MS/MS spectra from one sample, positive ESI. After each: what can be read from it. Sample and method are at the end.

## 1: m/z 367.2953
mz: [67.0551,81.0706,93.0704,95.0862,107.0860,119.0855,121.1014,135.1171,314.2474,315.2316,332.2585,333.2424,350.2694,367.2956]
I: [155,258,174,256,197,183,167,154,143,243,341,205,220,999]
ann: ["C5H7+","C6H9+","C7H9+","C7H11+","C8H11+","C9H11+","C9H13+","C10H15+","C21H32NO+ loss of 2 H2O + NH3",null,"C21H34NO2+ loss of H2O + NH3",null,"C21H36NO3+ loss of NH3","C21H39N2O3+ precursor"]
Which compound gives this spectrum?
Best ion formula, uncertain: C21H39N2O3+. Confidence 0.65. CE 27.5.

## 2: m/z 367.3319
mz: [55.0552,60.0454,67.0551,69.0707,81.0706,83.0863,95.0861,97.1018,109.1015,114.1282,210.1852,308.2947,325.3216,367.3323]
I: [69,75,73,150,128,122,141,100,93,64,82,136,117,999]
ann: ["C4H7+","C2H6NO+","C5H7+","C5H9+","C6H9+","C6H11+","C7H11+","C7H13+","C8H13+","C7H16N+","C13H24NO+","C20H38NO+ loss of C2H5NO","C20H41N2O+ loss of C2H2O","C22H43N2O2+ precursor"]
What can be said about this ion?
Best ion formula, uncertain: C22H43N2O2+. Confidence 0.69. CE 27.5.

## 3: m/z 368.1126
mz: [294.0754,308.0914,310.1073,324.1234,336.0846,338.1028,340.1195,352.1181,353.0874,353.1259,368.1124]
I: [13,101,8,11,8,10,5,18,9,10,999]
ann: [null,"C18H14NO4+ loss of C2H4O2","C18H16NO4+ loss of C2H2O2","C19H18NO4+ loss of CO2",null,"C19H16NO5+ loss of CH2O","C19H18NO5+ loss of CO",null,null,null,"C20H18NO6+ precursor"]
What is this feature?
Likely formula C20H17NO6 ([M+H]+, ion C20H18NO6+). Confidence 0.86. CE 27.5.

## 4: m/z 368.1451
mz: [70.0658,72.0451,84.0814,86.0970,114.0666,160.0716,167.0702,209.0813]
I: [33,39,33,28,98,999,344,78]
ann: [null,null,null,null,"C4H8N3O+","C5H10N3O3+","C9H11O3+","C11H13O4+"]
What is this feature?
Likely formula C16H21N3O7 ([M+H]+, ion C16H22N3O7+). Confidence 0.73. CE 27.5.

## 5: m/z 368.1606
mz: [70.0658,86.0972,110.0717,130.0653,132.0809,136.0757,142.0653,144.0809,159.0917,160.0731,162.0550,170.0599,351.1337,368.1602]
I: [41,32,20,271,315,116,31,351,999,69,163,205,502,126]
ann: ["C4H8N+",null,null,"C9H8N+","C9H10N+","C8H10NO+",null,"C10H10N+","C10H11N2+",null,"C9H8NO2+","C11H8NO+","C20H19N2O4+ loss of NH3","C20H22N3O4+ precursor"]
Annotation?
[M+H]+ of C20H21N3O4; probably Tryptophyltyrosine, NC(Cc1c[nH]c2ccccc12)C(=O)NC(Cc1ccc(O)cc1)C(=O)O or a near isomer. Likely class: Carboxylic acids and derivatives. Confidence 0.72. CE 27.5.
Ranked candidates for C20H21N3O4 [M+H]+: 0.72 Tryptophyltyrosine, NC(Cc1c[nH]c2ccccc12)C(=O)NC(Cc1ccc(O)cc1)C(=O)O | 0.04 YW dipeptide, NC(Cc1ccc(O)cc1)C(=O)NC(Cc1c[nH]c2ccccc12)C(=O)O | 0.24 none of these

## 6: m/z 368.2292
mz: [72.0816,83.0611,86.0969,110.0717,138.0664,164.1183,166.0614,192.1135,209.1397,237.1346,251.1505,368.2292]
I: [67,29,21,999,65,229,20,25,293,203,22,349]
ann: ["C4H10N+",null,null,"C5H8N3+","C6H8N3O+","C9H14N3+",null,null,"C10H17N4O+","C11H17N4O2+",null,"C17H30N5O4+ precursor"]
What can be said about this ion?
Likely formula C17H29N5O4 ([M+H]+, ion C17H30N5O4+). Confidence 0.97. CE 27.5.
Ranked candidates for C17H29N5O4 [M+H]+: 0.17 CCC(C)C(NC(=O)C(NC(=O)C(N)Cc1cnc[nH]1)C(C)C)C(=O)O | 0.06 CC(C)CC(NC(=O)C(NC(=O)C(N)Cc1cnc[nH]1)C(C)C)C(=O)O | 0.77 none of these

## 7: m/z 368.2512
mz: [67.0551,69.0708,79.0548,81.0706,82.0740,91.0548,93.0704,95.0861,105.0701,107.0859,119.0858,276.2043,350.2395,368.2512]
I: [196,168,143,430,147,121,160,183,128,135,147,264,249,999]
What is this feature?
Low-mass fragments fit 119.0858 C9H11+, 107.0859 C8H11+, 105.0701 C8H9+, 95.0861 C7H11+, 93.0704 C7H9+, 91.0548 C7H7+, 79.0548 C6H7+. Commonly read as 91.0548 (benzyl or tropylium), though other structures fit. CE 27.5.

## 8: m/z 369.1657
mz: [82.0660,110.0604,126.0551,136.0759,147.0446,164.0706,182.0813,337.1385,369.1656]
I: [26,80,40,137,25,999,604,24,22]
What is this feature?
Candidate ion formulas, none certain: C17H25N2O7+ 0.79. If right, neutral C17H24N2O7, [M+H]+. Under C17H25N2O7+: peaks explained: 182.0813 C9H12NO3+, 164.0706 C9H10NO2+, 136.0759 C8H10NO+, 126.0551 C6H8NO2+, 110.0604 C6H8NO+. CE 27.5.

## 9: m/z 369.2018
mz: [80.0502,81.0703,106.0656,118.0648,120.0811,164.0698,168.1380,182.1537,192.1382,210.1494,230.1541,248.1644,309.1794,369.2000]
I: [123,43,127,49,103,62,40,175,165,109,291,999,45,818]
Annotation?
Candidate ion formulas, none certain: C18H29N2O6+ 0.56. If right, neutral C18H28N2O6, [M+H]+. Under C18H29N2O6+: peaks explained: 248.1644 C15H22NO2+, 230.1541 C15H20NO+, 210.1494 C12H20NO2+, 192.1382 C12H18NO+, 182.1537 C11H20NO+, 168.1380 C10H18NO+, 120.0811 C8H10N+, 118.0648 C8H8N+, 106.0656 C7H8N+, 81.0703 C6H9+, 80.0502 C5H6N+. CE 27.5.

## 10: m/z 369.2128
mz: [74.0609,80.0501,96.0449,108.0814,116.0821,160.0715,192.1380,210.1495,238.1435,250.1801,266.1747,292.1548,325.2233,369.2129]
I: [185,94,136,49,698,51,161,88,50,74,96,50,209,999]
ann: ["C3H8NO+","C5H6N+","C5H6NO+","C7H10N+","C4H10N3O+","C5H10N3O3+","C12H18NO+","C12H20NO2+","C13H20NO3+","C15H24NO2+","C15H24NO3+","C16H22NO4+ loss of CH7N3O","C16H29N4O3+ loss of CO2","C17H29N4O5+ precursor"]
What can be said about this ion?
Best ion formula, uncertain: C17H29N4O5+. Confidence 0.63. CE 27.5.

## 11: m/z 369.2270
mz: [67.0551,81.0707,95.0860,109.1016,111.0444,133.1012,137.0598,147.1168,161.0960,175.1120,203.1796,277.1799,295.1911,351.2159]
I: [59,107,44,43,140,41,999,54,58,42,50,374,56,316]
ann: ["C5H7+","C6H9+","C7H11+","C8H13+","C6H7O2+","C10H13+","C8H9O2+","C11H15+","C11H13O+","C12H15O+","C15H23+","C17H25O3+ loss of C3H8O3","C17H27O4+ loss of C3H6O2",null]
What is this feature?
Likely formula C20H32O6 ([M+H]+, ion C20H33O6+). Confidence 0.82. CE 27.5.

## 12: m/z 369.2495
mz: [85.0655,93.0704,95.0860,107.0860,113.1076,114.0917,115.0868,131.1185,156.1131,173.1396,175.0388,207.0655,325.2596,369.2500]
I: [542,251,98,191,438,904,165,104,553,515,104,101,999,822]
ann: ["C5H9O+","C7H9+","C7H11+","C8H11+","C6H13N2+","C6H12NO+","C5H11N2O+","C6H15N2O+","C7H14N3O+","C7H17N4O+","C10H7O3+",null,"C17H33N4O2+ loss of CO2","C18H33N4O4+ precursor"]
What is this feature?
Best ion formula, uncertain: C18H33N4O4+. Confidence 0.77. CE 27.5.

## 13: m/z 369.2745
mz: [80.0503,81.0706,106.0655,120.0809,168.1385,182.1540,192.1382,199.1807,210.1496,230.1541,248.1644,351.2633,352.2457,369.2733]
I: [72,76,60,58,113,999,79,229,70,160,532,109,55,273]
ann: ["C5H6N+","C6H9+","C7H8N+","C8H10N+","C10H18NO+","C11H20NO+","C12H18NO+","C11H23N2O+","C12H20NO2+",null,null,null,null,"C20H37N2O4+ precursor"]
Best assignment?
Likely formula C20H36N2O4 ([M+H]+, ion C20H37N2O4+). Confidence 0.72. CE 27.5.

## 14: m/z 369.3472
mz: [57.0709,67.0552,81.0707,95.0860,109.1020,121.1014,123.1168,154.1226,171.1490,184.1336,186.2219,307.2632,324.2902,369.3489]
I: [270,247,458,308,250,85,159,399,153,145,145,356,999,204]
ann: ["C4H9+","C5H7+","C6H9+","C7H11+","C8H13+","C9H13+","C9H15+","C9H16NO+","C9H19N2O+","C10H18NO2+","C12H28N+",null,"C20H38NO2+ loss of C2H7N","C22H45N2O2+ precursor"]
Annotation?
Likely formula C22H44N2O2 ([M+H]+, ion C22H45N2O2+). Confidence 0.82. CE 27.5.

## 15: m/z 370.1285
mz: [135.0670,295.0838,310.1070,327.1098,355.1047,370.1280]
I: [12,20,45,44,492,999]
ann: [null,null,"C18H16NO4+ loss of C2H4O2",null,"C19H17NO6+•","C20H20NO6+ precursor"]
Annotation?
Likely formula C20H19NO6 ([M+H]+, ion C20H20NO6+). Confidence 0.73. CE 27.5.

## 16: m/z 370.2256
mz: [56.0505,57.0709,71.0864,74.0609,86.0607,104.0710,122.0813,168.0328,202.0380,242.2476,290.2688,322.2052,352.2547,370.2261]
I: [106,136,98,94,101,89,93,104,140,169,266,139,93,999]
ann: ["C3H6N+","C4H9+","C5H11+","C3H8NO+","C4H8NO+","C4H10NO2+","C4H12NO3+","C4H10NO4S+","C4H12NO6S+","C15H32NO+","C16H36NO3+ loss of SO3","C15H32NO4S+ loss of CH4O2",null,"C16H36NO6S+ precursor"]
Best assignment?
Likely formula C16H35NO6S ([M+H]+, ion C16H36NO6S+). Likely class: Organic sulfuric acids and derivatives. Confidence 0.88. CE 27.5.
Ranked candidates for C16H35NO6S [M+H]+: 0.22 CCCCCCCCCCCC[N+]([O-])(CCO)CCOS(=O)(=O)O (in silico) | 0.78 none of these

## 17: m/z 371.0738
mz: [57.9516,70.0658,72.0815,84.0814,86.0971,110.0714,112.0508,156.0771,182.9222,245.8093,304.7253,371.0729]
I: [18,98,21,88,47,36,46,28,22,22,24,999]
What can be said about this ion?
Low-mass fragments fit 156.0771 C6H10N3O2+, 112.0508 C4H6N3O+, 110.0714 C5H8N3+, 86.0971 C5H12N+, 84.0814 C5H10N+, 72.0815 C4H10N+, 70.0658 C4H8N+. Commonly read as 110.0714 (histidine immonium), 86.0971 (leucine or isoleucine immonium), 84.0814 (lysine or pipecolate immonium), though other structures fit. CE 27.5.

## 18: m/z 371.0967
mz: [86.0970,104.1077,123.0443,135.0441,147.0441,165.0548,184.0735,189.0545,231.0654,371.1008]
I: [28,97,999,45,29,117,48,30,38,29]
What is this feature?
Low-mass fragments fit 123.0443 C7H7O2+, 104.1077 C5H14NO+. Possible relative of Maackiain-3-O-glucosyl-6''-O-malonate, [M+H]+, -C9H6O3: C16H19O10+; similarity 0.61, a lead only. CE 27.5.

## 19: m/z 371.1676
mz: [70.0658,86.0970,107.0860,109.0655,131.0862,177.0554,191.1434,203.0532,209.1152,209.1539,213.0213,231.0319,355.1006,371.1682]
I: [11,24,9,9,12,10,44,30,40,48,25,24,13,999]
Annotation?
Mass differences fit C6H10O5 to 209.1152. Low-mass fragments fit 131.0862 C10H11+, 109.0655 C7H9O+, 107.0860 C8H11+, 86.0970 C5H12N+, 70.0658 C4H8N+. Commonly read as 86.0970 (leucine or isoleucine immonium), 70.0658 (proline immonium), though other structures fit. CE 27.5.

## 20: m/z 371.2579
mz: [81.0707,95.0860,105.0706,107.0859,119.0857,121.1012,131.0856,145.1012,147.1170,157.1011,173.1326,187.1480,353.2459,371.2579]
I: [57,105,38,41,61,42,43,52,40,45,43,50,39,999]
ann: ["C6H9+","C7H11+","C8H9+","C8H11+","C9H11+","C9H13+","C10H11+","C11H13+","C11H15+","C12H13+","C13H17+","C14H19+",null,"C24H35O3+ precursor"]
Annotation?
Best ion formula, uncertain: C24H35O3+. Confidence 0.80. CE 27.5.

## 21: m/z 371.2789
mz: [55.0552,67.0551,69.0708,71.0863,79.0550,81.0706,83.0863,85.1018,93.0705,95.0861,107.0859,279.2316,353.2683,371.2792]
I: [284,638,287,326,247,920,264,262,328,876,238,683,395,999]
ann: ["C4H7+","C5H7+","C5H9+","C5H11+","C6H7+","C6H9+","C6H11+","C6H13+","C7H9+","C7H11+","C8H11+","C18H31O2+ loss of C3H8O3","C21H37O4+ loss of H2O","C21H39O5+ precursor"]
Best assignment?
Likely formula C21H38O5 ([M+H]+, ion C21H39O5+). Confidence 0.72. CE 27.5.

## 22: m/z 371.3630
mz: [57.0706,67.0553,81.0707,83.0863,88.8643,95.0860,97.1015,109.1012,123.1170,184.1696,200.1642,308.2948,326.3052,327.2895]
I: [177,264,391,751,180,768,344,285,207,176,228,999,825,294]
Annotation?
Mass differences fit C2H7N to 326.3052. Low-mass fragments fit 123.1170 C9H15+, 109.1012 C8H13+, 97.1015 C7H13+, 95.0860 C7H11+. Candidate ion formulas, none certain: C22H47N2O2+ 0.47. CE 27.5.

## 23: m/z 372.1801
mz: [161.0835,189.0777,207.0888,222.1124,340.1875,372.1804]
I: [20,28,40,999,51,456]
ann: [null,null,null,"C12H16NO3+",null,"C21H26NO5+ precursor"]
Identity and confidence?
Likely formula C21H25NO5 ([M+H]+, ion C21H26NO5+). Likely class: Protoberberine alkaloids and derivatives. Confidence 0.71. CE 27.5.
Ranked candidates: 0.06 COc1cc2c(c(O)c1OC)CC[N+]1(C)Cc3c(ccc(O)c3OC)CC21 as [M]+ | 0.06 COc1ccc2c(c1O)C[N+]1(C)CCc3cc(OC)c(OC)c(O)c3C1C2 as [M]+ | 0.03 COc1ccc2c(c1O)CN1CCc3c(cc(OC)c(OC)c3OC)C1C2 as [M+H]+ (in silico) | 0.85 none of these

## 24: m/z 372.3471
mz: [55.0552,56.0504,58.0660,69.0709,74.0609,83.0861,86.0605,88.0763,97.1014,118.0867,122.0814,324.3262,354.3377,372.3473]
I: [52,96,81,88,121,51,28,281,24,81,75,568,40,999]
ann: ["C4H7+","C3H6N+","C3H8N+","C5H9+","C3H8NO+","C6H11+","C4H8NO+","C4H10NO+","C7H13+","C5H12NO2+","C4H12NO3+","C21H42NO+ loss of CH4O2","C22H44NO2+ loss of H2O","C22H46NO3+ precursor"]
Which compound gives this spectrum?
[M+H]+ of C22H45NO3; a weak lead is N,N-bis(2-hydroxyethyl)octadec-9-en-1-amine oxide, CCCCCCCCC=CCCCCCCCC[N+]([O-])(CCO)CCO or something close to it. Confidence 0.63. CE 27.5.
Ranked candidates for C22H45NO3 [M+H]+: 0.63 N,N-bis(2-hydroxyethyl)octadec-9-en-1-amine oxide, CCCCCCCCC=CCCCCCCCC[N+]([O-])(CCO)CCO | 0.37 none of these

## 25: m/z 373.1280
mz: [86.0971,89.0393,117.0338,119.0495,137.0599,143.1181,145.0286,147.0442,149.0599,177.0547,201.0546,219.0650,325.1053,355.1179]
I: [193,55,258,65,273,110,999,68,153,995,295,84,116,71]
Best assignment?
Low-mass fragments fit 143.1181 C7H15N2O+, 89.0393 C7H5+, 86.0971 C5H12N+. Commonly read as 86.0971 (leucine or isoleucine immonium), though other structures fit. CE 27.5.

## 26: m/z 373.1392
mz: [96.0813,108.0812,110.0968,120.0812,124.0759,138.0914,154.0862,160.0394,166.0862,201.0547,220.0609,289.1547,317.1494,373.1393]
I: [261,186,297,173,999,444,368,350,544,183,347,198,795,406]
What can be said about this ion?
Likely metal adduct ion. Confidence 0.62. CE 27.5.

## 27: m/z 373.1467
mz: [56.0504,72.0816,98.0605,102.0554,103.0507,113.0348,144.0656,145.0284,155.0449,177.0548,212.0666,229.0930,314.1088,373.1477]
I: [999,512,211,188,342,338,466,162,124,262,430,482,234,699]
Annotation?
Low-mass fragments fit 155.0449 C6H7N2O3+, 144.0656 C6H10NO3+, 113.0348 C4H5N2O2+, 103.0507 C3H7N2O2+, 102.0554 C4H8NO2+, 98.0605 C5H8NO+. CE 27.5.

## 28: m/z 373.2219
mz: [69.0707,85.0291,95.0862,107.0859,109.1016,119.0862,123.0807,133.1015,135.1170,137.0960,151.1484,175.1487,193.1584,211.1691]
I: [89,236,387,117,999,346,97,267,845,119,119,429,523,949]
ann: ["C5H9+","C4H5O2+","C7H11+","C8H11+","C8H13+","C9H11+","C8H11O+","C10H13+","C10H15+","C9H13O+","C11H19+","C13H19+","C13H21O+","C13H23O2+"]
What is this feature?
Likely formula C19H32O7 ([M+H]+, ion C19H33O7+). Likely class: Fatty Acyls. Confidence 0.97. CE 27.5.
Ranked candidates for C19H32O7 [M+H]+: 0.12 CC1=CC(=O)CC(C)(C)C1CCC(C)OC1OC(CO)C(O)C(O)C1O | 0.88 none of these

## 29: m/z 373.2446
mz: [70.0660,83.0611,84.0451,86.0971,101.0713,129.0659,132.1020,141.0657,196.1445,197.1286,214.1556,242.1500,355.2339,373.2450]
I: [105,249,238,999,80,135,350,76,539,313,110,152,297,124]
ann: ["C4H8N+","C4H7N2+","C4H6NO+","C5H12N+","C4H9N2O+","C5H9N2O2+","C6H14NO2+","C6H9N2O2+","C10H18N3O+","C10H17N2O2+","C10H20N3O2+","C11H20N3O3+","C17H31N4O4+ loss of H2O","C17H33N4O5+ precursor"]
Annotation?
[M+H]+ of C17H32N4O5; a weak lead is Gln-Leu-Ile, CCC(C)C(NC(=O)C(CC(C)C)NC(=O)C(N)CCC(N)=O)C(=O)O or something close to it. Confidence 0.52. CE 27.5.
Ranked candidates for C17H32N4O5 [M+H]+: 0.08 Gln-Ile-Leu, CCC(C)C(NC(=O)C(N)CCC(N)=O)C(=O)NC(CC(C)C)C(=O)O | 0.05 Gln-Leu-Ile, CCC(C)C(NC(=O)C(CC(C)C)NC(=O)C(N)CCC(N)=O)C(=O)O | 0.05 Gln-Leu-Leu, CC(C)CC(NC(=O)C(CC(C)C)NC(=O)C(N)CCC(N)=O)C(=O)O | 0.82 none of these

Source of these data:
Species named by the depositors: Astragalus membranaceus
Mass spectrometer: Q Exactive
Title: Reference metabolome of Astragalus membranaceus, several tissues, redundant spectra removed
